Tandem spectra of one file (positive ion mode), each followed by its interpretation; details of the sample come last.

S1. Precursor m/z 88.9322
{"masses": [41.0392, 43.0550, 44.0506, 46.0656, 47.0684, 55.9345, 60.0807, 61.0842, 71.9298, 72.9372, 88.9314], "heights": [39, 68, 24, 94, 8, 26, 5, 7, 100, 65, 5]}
Probably not a sample metabolite as such: iron adduct ion, FeHO2+. (p = 0.97).

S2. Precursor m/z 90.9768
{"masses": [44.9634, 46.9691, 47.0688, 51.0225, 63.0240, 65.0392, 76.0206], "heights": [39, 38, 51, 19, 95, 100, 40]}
Unassigned.

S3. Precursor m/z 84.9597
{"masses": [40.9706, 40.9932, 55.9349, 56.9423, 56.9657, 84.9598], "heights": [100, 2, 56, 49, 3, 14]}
Reads as inorganic or metal-containing ion. (p = 0.80).

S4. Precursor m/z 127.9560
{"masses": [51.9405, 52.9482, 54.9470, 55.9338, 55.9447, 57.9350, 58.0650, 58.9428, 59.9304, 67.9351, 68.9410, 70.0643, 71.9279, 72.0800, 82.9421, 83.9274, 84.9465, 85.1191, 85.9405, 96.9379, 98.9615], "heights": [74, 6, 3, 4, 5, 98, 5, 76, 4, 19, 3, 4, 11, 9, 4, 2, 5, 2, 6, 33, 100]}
Reads as inorganic or metal-containing ion. (p = 0.80).

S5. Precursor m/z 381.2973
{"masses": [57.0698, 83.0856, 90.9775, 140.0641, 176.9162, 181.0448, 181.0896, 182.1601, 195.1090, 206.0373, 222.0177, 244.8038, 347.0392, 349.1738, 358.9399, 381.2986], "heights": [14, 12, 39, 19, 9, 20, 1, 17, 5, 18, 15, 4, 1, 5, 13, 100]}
By mass alone: 83.0856 C6H11+, 57.0698 C4H9+.

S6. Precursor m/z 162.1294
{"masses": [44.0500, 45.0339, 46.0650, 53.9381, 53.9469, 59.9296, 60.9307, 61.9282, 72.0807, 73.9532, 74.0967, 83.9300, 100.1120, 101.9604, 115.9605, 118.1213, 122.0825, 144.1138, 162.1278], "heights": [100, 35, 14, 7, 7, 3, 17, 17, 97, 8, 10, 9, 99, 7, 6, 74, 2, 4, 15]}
By mass alone: 100.1120 C6H14N+, 72.0807 C4H10N+, 46.0650 C2H8N+, 44.0500 C2H6N+.

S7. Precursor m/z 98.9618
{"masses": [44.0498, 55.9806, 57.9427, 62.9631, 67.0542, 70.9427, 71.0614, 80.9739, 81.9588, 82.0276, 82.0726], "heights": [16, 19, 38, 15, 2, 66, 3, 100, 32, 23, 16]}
Reads as inorganic or metal-containing ion. (p = 0.80).

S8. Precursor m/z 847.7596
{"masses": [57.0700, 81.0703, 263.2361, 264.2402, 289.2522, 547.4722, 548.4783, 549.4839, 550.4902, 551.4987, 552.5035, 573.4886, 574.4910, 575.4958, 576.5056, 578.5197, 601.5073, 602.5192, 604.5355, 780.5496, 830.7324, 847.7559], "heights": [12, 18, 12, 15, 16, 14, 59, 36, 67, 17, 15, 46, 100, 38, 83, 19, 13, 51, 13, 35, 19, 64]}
Mass differences fit NH3 to 830.7324. By mass alone: 81.0703 C6H9+, 57.0700 C4H9+.

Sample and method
Sample origin: Homo sapiens
MS platform: 6545 Q-TOF LC/MS
Title: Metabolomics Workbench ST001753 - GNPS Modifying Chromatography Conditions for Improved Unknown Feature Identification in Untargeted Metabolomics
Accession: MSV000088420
